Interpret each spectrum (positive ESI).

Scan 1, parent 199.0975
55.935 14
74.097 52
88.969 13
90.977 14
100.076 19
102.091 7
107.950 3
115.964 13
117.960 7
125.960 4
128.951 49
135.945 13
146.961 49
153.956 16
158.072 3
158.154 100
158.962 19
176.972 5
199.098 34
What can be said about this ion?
No confident formula. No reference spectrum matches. RT = 456 s

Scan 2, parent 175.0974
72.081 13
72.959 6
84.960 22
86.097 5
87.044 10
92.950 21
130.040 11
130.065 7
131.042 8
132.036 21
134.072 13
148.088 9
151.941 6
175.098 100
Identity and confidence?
Best ion formula, uncertain: C9H11N4+. RT = 411 s

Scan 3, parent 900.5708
61.068 6
71.086 5 C5H11+
79.054 9 C6H7+
81.070 13 C6H9+
86.097 87 C5H12N+
87.100 6
101.940 6
146.982 100 C2H5NaO4P+
184.074 31
296.675 7
320.825 8
489.242 7
512.421 8
578.530 8
651.861 8
783.444 8
866.547 8
Identity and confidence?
Best ion formula, uncertain: C49H84NNaO10P+. Another ion of the same compound would help confirm this. RT = 440 s

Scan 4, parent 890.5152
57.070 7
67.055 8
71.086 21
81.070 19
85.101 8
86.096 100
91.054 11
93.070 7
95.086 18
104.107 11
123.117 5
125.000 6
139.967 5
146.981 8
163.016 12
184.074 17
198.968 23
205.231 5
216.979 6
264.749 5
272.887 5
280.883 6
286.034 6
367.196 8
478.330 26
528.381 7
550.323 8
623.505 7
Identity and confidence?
No confident formula. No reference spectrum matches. RT = 406 s

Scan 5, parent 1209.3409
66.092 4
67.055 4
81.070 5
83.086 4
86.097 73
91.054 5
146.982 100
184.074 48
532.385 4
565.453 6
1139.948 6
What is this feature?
No confident formula. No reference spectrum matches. RT = 444 s

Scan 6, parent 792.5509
57.070 7 C4H9+
67.055 3
71.086 3
81.070 4
85.101 4
86.096 23 C5H12N+
91.054 4
93.070 5 C7H9+
95.086 4
146.982 12
184.073 100 C5H15NO4P+
185.077 8
651.532 13
What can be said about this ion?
Best ion formula, uncertain: C45H79NO8P+. Class: Glycerophospholipids. RT = 412 s

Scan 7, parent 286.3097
57.070 12 C4H9+
62.060 5 C2H8NO+
68.889 2
71.086 4 C5H11+
82.945 2
84.960 2
99.995 2
215.760 2
234.295 2
240.909 4
268.298 3
286.310 100 C18H40NO+ (precursor)
Best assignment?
Ion C18H40NO+, likely [M+H]+ of C18H39NO; structure open. A better scan would help confirm this. RT = 384 s

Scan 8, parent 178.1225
58.066 22 C3H8N+
77.033 2
88.022 8
91.054 13 C7H7+ (C4H9NO lost)
119.049 52 C8H7O+ (C3H9N lost)
120.052 2
128.951 3
140.063 2
150.103 2
155.975 11
178.123 100 C11H16NO+ (precursor)
Identity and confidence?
Ion C11H16NO+, likely [M]+ of C11H16NO; structure open. A better scan would help confirm this. RT = 471 s.
Chance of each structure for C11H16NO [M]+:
- 31% (2-formylphenyl)methyl-trimethylazanium, C[N+](C)(C)Cc1ccccc1C=O
- 12% trimethyl(phenacyl)azanium, C[N+](C)(C)CC(=O)c1ccccc1
- 11% (3-formylphenyl)methyl-trimethylazanium, C[N+](C)(C)Cc1cccc(C=O)c1
- 9% (4-formylphenyl)methyl-trimethylazanium, C[N+](C)(C)Cc1ccc(C=O)cc1
- 37% something else

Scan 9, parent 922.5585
67.055 5 C5H7+
69.070 6 C5H9+
71.073 4
79.988 3
81.070 4
86.097 71 C5H12N+
95.086 3
131.086 3
146.982 100 C2H5NaO4P+
184.073 22
194.829 4
220.160 3
313.173 4
331.698 4
355.884 4
440.286 4
671.500 21
795.493 5
What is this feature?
Best ion formula, uncertain: C51H82NNaO10P+. Another ion of the same compound would help confirm this. RT = 458 s

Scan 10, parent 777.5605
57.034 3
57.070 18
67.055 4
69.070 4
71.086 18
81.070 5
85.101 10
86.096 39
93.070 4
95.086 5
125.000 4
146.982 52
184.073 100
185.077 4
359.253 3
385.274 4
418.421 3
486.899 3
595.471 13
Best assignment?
Best ion formula, uncertain: C45H79NO7P+. The selected precursor is its M+1 isotope peak. RT = 460 s

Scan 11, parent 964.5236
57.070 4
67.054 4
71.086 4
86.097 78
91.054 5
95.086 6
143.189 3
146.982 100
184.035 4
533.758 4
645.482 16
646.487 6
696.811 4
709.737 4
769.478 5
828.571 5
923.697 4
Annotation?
No confident formula. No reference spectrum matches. RT = 432 s

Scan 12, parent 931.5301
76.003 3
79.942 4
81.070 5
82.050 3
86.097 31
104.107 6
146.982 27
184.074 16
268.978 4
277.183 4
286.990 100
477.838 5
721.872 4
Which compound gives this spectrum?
No confident formula. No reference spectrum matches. RT = 473 s

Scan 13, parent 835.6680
86.097 32 C5H12N+
146.982 17 C2H5NaO4P+
184.074 100
185.077 11
Identity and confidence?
Best ion formula, uncertain: C47H93N2NaO6P+. RT = 390 s

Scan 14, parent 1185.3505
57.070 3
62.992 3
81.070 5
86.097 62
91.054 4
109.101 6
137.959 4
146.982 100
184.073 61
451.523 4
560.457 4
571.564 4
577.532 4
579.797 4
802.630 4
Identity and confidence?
No confident formula. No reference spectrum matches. RT = 471 s

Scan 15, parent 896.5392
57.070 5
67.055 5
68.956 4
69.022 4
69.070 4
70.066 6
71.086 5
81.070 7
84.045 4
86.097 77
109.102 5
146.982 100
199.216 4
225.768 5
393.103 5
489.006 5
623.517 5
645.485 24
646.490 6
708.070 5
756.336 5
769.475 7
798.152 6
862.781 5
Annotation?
No confident formula. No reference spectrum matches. RT = 391 s

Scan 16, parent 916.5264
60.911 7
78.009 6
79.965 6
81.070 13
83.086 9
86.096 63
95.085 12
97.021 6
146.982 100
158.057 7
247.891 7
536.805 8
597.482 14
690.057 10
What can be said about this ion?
No confident formula. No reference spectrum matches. RT = 425 s

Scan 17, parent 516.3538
53.960 5
57.070 6 C4H9+
59.050 6 C3H7O+
71.086 35 C5H11+
85.101 13 C6H13+
87.044 58 C4H7O2+
89.060 14
103.039 100 C4H7O3+
103.075 6 C5H11O2+
121.065 24 C8H9O+
131.070 50 C6H11O3+
133.086 14
135.080 28 C9H11O+
147.066 8 C6H11O4+
156.808 6
165.091 22 C10H13O2+
172.052 6
179.106 8 C11H15O2+
241.144 14 C13H21O4+
247.206 12 C17H27O+
291.233 9 C19H31O2+
373.187 10 C18H29O8+
411.956 6
What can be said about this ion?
Tentatively CCCCCCCCCc1ccc(OCCOCCOCCOCCOCCOCC(=O)O)cc1 or a related isomer (C27H46O8, [M+NH4]+). RT = 415 s.
Chance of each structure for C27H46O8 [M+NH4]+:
- 34% CCCCCCCCCc1ccc(OCCOCCOCCOCCOCCOCC(=O)O)cc1
- 3% CCCCCCC(C)(C)c1ccc(OCCOCCOCCOCCOCCOCC(=O)O)cc1 (in silico)
- 63% something else

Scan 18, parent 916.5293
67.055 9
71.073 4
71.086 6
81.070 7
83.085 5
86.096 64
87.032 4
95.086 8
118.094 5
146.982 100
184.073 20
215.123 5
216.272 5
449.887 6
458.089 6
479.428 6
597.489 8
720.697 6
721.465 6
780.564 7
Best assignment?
No confident formula. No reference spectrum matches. RT = 458 s

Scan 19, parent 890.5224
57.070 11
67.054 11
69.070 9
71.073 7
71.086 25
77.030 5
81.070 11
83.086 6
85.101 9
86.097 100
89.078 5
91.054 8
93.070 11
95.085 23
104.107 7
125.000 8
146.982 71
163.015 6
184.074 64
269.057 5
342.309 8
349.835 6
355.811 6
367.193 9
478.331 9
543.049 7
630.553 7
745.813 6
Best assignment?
No confident formula. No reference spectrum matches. RT = 468 s

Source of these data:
Run details: blank injection
